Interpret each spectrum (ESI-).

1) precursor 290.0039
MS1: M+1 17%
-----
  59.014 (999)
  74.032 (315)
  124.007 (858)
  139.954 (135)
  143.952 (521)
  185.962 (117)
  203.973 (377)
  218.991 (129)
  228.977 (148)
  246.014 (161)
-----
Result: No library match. Formula: undetermined. Neutral losses: CO2 to 246.014. Low-mass fragments fit 59.014 C2H3O2-. Observed at 644 s. Energy setting: 35.

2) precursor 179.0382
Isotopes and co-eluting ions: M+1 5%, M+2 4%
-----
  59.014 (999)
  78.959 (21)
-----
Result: Tentative composition C6H11O4S-. Observed at 562 s. Energy setting: 35.
Peak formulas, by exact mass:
  59.014 = C2H3O2- (loss of C4H8O2S)

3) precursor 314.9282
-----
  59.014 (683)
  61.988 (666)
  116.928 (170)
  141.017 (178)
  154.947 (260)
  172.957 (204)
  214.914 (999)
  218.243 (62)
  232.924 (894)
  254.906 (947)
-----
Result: Likely inorganic or metal-containing ion. Observed at 727 s. Energy setting: 35.

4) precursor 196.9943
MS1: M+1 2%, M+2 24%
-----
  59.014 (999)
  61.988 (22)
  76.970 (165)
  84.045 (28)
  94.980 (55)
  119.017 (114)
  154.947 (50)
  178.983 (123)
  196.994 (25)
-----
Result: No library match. Candidate ion formulas, none certain: C5H9O4S2- 0.72. The first would be C5H10O4S2 as [M-H]-. Under C5H9O4S2-: fragment formulas: 178.983 C5H7O3S2-, 154.947 C2H3O4S2-, 119.017 C4H7O2S-, 94.980 CH3O3S-, 76.970 CHO2S-, 59.014 C2H3O2-. Neutral losses: H2O to 178.983. Observed at 565 s. Energy setting: 35.

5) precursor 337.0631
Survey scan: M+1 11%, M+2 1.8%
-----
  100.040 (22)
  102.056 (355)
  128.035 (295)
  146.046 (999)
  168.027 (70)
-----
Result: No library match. Candidate ion formulas, none certain: C9H13N4O10- 0.20. Low-mass fragments fit 146.046 C5H8NO4-, 128.035 C5H6NO3-, 102.056 C4H8NO2-. Observed at 743 s. Energy setting: 35.

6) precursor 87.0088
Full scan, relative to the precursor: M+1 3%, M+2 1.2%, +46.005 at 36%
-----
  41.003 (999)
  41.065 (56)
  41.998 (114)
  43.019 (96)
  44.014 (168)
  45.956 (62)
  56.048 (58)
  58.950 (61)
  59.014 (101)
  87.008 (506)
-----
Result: Composition C3H3O3-; not identified further. This scan alone may not settle the call. Observed at 717 s. Energy setting: 35.
Peak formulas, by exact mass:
  41.003 = C2HO- (loss of CH2O2)
  43.019 = C2H3O- (loss of CO2)
  59.014 = C2H3O2- (loss of CO)
  87.008 = precursor

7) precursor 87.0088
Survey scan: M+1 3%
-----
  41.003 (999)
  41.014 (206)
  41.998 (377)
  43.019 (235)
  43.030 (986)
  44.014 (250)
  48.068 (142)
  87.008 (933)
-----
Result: Composition C3H3O3-; not identified further. Observed at 543 s. Energy setting: 35.

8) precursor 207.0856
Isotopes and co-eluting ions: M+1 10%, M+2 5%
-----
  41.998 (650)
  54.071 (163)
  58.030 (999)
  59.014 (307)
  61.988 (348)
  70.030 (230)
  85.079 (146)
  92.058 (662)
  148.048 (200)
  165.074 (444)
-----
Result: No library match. Formula: undetermined. Neutral losses: C2H2O to 165.074. Low-mass fragments fit 70.030 C3H4NO-, 59.014 C2H3O2-, 58.030 C2H4NO-. Observed at 481 s. Energy setting: 35.

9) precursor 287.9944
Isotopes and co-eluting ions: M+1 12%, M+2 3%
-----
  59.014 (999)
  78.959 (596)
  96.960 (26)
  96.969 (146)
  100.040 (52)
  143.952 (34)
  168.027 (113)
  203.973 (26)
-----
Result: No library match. Candidate ion formulas, none certain: C8H8N3O5P2- 0.72. The first would be C8H9N3O5P2 as [M-H]-. Under C8H8N3O5P2-: assigned ions: 100.040 C4H6NO2-, 59.014 C2H3O2-. Observed at 742 s. Energy setting: 35.

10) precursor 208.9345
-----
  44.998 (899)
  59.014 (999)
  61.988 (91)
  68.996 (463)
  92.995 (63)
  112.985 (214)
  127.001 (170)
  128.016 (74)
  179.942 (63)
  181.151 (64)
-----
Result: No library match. Formula: undetermined. Observed at 665 s. Energy setting: 35.

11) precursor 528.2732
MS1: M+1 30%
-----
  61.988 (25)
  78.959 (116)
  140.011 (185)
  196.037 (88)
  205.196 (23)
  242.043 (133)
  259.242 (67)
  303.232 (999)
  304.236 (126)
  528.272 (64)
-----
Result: Ion C26H43NO8P-, likely [M-H]- of C26H44NO8P; structure open. Likely class: Glycerophospholipids. Observed at 477 s. Energy setting: 35.
Ranked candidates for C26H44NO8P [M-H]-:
  CCCCCC=CCC=CCC=CCC=CCCCC(=O)OC(COC=O)COP(=O)(O)OCCN (in silico) 12%
  CCCCCC=CCC=CCC=CCC=CCCCC(=O)OCC(COP(=O)(O)OCCN)OC=O (in silico) 6%
  something else 82%
Peak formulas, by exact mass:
  78.959 = O3P-
  140.011 = C2H7NO4P-
  196.037 = C5H11NO5P-
  242.043 = C6H13NO7P-
  259.242 = C19H31-
  303.232 = C20H31O2-
  528.272 = precursor

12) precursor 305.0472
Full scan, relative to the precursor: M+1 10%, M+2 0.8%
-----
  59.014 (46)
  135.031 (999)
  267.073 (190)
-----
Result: [M+Cl]- of C10H12N4O5, probably Inosine, O=c1nc[nH]c2c1ncn2C1OC(CO)C(O)C1O. The selected precursor is its M+2 isotope peak. Observed at 514 s. Energy setting: 35.

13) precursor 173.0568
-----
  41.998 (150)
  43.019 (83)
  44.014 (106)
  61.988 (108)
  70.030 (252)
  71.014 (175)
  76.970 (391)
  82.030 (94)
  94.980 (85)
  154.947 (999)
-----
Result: Tentative composition C6H9N2O4-. Some main peaks are unassigned, so the spectrum may be mixed. The spectrum may be mixed. Observed at 638 s. Energy setting: 35.

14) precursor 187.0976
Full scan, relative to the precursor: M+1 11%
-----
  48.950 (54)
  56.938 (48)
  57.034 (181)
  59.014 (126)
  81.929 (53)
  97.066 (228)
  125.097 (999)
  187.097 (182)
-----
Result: [M-H]- of C9H16O4, probably Azelaic acid, O=C(O)CCCCCCCC(=O)O. Likely class: Fatty Acyls. Observed at 625 s. Energy setting: 35.
Ranked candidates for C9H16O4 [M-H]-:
  Azelaic acid, O=C(O)CCCCCCCC(=O)O 88%
  something else 12%
Peak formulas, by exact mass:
  57.034 = C3H5O- (loss of C6H10O3)
  59.014 = C2H3O2- acetate or sugar cross-ring ion
  97.066 = C6H9O- (loss of C3H6O3)
  125.097 = C8H13O- (loss of CH2O3)
  187.097 = precursor

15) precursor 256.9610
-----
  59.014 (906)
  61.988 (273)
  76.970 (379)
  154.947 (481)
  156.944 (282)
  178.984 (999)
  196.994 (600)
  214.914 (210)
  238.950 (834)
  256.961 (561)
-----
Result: Likely inorganic or metal-containing ion. Observed at 614 s. Energy setting: 35.

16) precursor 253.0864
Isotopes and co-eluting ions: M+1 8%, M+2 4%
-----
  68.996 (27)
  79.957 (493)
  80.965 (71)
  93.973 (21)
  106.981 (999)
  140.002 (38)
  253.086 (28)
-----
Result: Tentative composition C8H17N2O5S-. Observed at 703 s. Energy setting: 35.
Peak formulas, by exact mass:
  80.965 = HO3S- (loss of C8H16N2O2)
  106.981 = C2H3O3S- (loss of C6H14N2O2)
  253.086 = precursor

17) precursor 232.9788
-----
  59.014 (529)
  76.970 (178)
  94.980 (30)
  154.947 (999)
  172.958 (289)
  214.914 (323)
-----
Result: Likely inorganic or metal-containing ion. The spectrum may be mixed. Observed at 618 s. Energy setting: 35.

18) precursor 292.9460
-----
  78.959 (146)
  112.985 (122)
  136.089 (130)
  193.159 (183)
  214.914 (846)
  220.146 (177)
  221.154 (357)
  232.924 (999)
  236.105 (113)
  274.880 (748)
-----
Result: Likely inorganic or metal-containing ion. The spectrum may be mixed. Observed at 729 s. Energy setting: 35.

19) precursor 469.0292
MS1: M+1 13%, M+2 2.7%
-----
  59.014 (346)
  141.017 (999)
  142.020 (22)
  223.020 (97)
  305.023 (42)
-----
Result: Likely salt cluster ion: C12H18O12Na5-. Observed at 627 s. Energy setting: 35.

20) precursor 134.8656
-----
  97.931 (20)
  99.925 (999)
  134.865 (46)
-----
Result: Likely inorganic or metal-containing ion. The spectrum may be mixed. Observed at 524 s. Energy setting: 35.

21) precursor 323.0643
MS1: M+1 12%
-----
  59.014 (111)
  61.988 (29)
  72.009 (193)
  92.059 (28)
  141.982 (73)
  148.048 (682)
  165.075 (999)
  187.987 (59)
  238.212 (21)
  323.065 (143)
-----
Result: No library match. Formula: undetermined. Low-mass fragments fit 72.009 C2H2NO2-, 59.014 C2H3O2-. Observed at 582 s. Energy setting: 35.

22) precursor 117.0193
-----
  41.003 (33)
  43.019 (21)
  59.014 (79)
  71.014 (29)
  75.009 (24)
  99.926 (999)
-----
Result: Composition C4H5O4-; not identified further. Some main peaks are unassigned, so the spectrum may be mixed. The spectrum may be mixed. Observed at 491 s. Energy setting: 35.

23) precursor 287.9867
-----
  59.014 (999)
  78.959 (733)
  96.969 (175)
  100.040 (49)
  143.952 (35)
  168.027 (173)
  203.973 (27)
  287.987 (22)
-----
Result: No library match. Candidate ion formulas, none certain: C6H12NO6P2S- 0.10. Low-mass fragments fit 59.014 C2H3O2-. The spectrum may be mixed. Observed at 746 s. Energy setting: 35.

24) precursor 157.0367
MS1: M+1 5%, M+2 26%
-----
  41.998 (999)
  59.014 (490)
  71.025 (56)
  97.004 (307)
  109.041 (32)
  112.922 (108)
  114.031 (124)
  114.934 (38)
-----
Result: [M-H]- of C4H6N4O3, probably Allantoin, NC(=O)NC1N=C(O)N=C1O. Likely class: Azoles. Observed at 461 s. Energy setting: 35.
Ranked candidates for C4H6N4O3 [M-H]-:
  Allantoin, NC(=O)NC1N=C(O)N=C1O 72%
  (5-hydroxy-2-oxo-1H-imidazol-3-yl)urea, NC(=O)Nn1cc(O)[nH]c1=O 8%
  (4-hydroxy-2-oxo-1H-imidazol-3-yl)urea, NC(=O)Nn1c(O)c[nH]c1=O 4%
  6-amino-5-hydroxyimino-1,3-diazinane-2,4-dione, NC1NC(=O)NC(=O)C1=NO 3%
  something else 13%
Peak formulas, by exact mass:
  41.998 = CNO- cyanate
  59.014 = C2H3O2- (loss of C2H2N4O)
  71.025 = C2H3N2O- (loss of C2H2N2O2)
  97.004 = C3HN2O2- (loss of CH4N2O)
  114.031 = C3H4N3O2- (loss of HNCO)

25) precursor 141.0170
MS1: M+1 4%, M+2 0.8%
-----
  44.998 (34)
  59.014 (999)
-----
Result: Likely salt cluster ion: C4H6O4Na-. Observed at 506 s. Energy setting: 35.

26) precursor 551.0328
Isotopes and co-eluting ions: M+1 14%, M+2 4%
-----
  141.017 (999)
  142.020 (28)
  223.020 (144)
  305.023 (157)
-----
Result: Likely salt cluster ion: C14H21O14Na6-. Observed at 627 s. Energy setting: 35.

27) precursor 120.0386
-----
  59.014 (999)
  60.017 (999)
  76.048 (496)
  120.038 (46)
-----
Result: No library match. Formula: undetermined. Neutral losses: CO2 to 76.048, C2H4O2 to 60.017. Observed at 642 s. Energy setting: 35.

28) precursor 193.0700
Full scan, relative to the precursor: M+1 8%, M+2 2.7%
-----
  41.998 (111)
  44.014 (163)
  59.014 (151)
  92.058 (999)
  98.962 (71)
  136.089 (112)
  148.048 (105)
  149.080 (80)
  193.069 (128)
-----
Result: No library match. Formula: undetermined. Neutral losses: CH3NO to 148.048. Low-mass fragments fit 59.014 C2H3O2-. Observed at 481 s. Energy setting: 35.

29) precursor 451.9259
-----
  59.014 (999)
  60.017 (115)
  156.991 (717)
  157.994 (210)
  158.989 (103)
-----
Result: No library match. Candidate ion formulas, none certain: C14H8Cl2NO10S- 0.12. Low-mass fragments fit 59.014 C2H3O2-. Observed at 596 s. Energy setting: 35.

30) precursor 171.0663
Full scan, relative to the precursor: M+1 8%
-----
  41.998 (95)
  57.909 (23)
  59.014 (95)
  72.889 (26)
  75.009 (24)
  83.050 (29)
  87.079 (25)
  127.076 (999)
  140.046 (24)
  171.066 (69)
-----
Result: Ion C8H11O4-, likely [M-H]- of C8H12O4; structure open. This scan alone may not settle the call. Observed at 560 s. Energy setting: 35.
Ranked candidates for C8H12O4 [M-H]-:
  3-ethyl-3,6-dimethyl-1,4-dioxane-2,5-dione, CCC1(C)OC(=O)C(C)OC1=O 7%
  3-methyl-6-propyl-1,4-dioxane-2,5-dione, CCCC1OC(=O)C(C)OC1=O 3%
  something else 90%
Peak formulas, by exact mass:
  59.014 = C2H3O2- (loss of C6H8O2)
  127.076 = C7H11O2- (loss of CO2)
  171.066 = precursor

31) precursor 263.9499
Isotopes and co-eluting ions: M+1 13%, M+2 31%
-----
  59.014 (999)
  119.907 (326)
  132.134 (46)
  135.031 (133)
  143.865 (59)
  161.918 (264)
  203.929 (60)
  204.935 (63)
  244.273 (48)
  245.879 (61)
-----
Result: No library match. Formula: undetermined. Low-mass fragments fit 59.014 C2H3O2-. Observed at 513 s. Energy setting: 35.

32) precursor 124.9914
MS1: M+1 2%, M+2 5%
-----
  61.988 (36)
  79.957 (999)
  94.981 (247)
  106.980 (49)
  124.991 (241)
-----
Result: [M-H]- of C2H6O4S, probably Isethionic acid, O=S(=O)(O)CCO. Likely class: Organic sulfonic acids and derivatives. Observed at 493 s. Energy setting: 35.
Ranked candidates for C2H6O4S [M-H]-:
  Isethionic acid, O=S(=O)(O)CCO 89%
  something else 11%
Peak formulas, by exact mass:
  94.981 = CH3O3S- (loss of CH2O)
  106.980 = C2H3O3S- (loss of H2O)
  124.991 = precursor

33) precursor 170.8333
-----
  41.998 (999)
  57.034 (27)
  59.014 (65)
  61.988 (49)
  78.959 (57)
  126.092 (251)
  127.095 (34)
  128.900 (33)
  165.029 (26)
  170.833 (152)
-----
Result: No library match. Formula: undetermined. Observed at 529 s. Energy setting: 35.

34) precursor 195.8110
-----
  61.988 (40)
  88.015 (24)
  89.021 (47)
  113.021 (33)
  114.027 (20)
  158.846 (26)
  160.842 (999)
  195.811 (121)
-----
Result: Likely inorganic or metal-containing ion. This scan alone may not settle the call. Observed at 528 s. Energy setting: 35.

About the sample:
Organism or sample type: Homo sapiens
Acquired on: Thermo Orbitrap Fusion Lumos Tribrid
Preparation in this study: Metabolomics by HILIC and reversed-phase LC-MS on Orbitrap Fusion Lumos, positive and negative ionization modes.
Material: CAR-T cells
Health: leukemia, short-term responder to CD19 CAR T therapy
Method: HILIC negative mode
Treatment: rapamycin (mTOR inhibitor)
Sample: outcome: Short term responders
Dataset: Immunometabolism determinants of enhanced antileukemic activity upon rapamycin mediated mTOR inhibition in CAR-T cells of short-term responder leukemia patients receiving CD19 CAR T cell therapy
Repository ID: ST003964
